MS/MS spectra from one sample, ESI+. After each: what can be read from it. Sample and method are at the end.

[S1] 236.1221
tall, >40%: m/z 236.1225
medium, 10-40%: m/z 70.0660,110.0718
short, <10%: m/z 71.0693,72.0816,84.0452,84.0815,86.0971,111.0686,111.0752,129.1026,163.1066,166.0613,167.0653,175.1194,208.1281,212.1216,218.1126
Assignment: [M+H]+ of C11H14N4O2, probably Cyclo(his-pro), O=C1C(Cc2cnc[nH]2)N=C(O)C2CCCN12. Class: Carboxylic acids and derivatives. The selected precursor is its M+1 isotope peak. Elutes at 0.8 min.

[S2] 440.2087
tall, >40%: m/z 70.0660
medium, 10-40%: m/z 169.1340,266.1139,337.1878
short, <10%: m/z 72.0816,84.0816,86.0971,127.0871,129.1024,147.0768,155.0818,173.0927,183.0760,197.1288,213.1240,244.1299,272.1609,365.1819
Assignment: Low-mass fragments fit 169.1340 C9H17N2O+, 155.0818 C7H11N2O2+, 127.0871 C6H11N2O+, 86.0971 C5H12N+. Elutes at 2.9 min.

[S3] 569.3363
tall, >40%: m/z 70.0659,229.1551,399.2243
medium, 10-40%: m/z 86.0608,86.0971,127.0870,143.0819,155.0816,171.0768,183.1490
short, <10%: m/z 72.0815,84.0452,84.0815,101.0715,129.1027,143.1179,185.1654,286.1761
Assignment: Low-mass fragments fit 171.0768 C7H11N2O3+, 155.0816 C7H11N2O2+, 143.0819 C6H11N2O2+, 129.1027 C6H13N2O+, 127.0870 C6H11N2O+, 101.0715 C4H9N2O+, 86.0971 C5H12N+, 86.0608 C4H8NO+, 84.0815 C5H10N+, 84.0452 C4H6NO+, 72.0815 C4H10N+, 70.0659 C4H8N+. Elutes at 4.3 min.

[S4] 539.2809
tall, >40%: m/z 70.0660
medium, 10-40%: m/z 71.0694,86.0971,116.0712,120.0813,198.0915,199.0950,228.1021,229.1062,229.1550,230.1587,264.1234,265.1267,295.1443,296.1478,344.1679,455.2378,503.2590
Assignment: Ion C26H40N3O9+, likely [M+H]+ of C26H39N3O9; structure open. Class: Carboxylic acids and derivatives. The selected precursor is its M+1 isotope peak. Elutes at 4.6 min.

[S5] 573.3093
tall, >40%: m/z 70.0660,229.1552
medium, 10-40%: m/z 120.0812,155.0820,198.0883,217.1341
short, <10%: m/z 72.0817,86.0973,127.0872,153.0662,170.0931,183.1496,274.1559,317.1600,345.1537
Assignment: Low-mass fragments fit 155.0820 C7H11N2O2+, 127.0872 C6H11N2O+, 120.0812 C8H10N+, 70.0660 C4H8N+. Elutes at 6.7 min.

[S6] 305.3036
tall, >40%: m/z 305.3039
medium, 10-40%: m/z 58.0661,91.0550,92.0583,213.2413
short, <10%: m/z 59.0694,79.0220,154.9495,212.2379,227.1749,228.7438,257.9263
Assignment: Likely Benzododecinium, CCCCCCCCCCCC[N+](C)(C)Cc1ccccc1 or a close isomer (C21H38N, [M]+). Class: Benzene and substituted derivatives. The selected precursor is its M+1 isotope peak. Elutes at 9.9 min.

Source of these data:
Sample origin: Bacteroides thetaiotaomicron
Mass spectrometer: Q Exactive
Study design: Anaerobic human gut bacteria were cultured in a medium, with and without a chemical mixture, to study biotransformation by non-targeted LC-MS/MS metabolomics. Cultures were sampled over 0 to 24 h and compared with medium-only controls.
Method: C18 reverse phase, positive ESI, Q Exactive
Treatment: no chemical mixture (control)
Time: 6 h
Extract: methanol-water 1:1
Strain: VPI-5482
Title: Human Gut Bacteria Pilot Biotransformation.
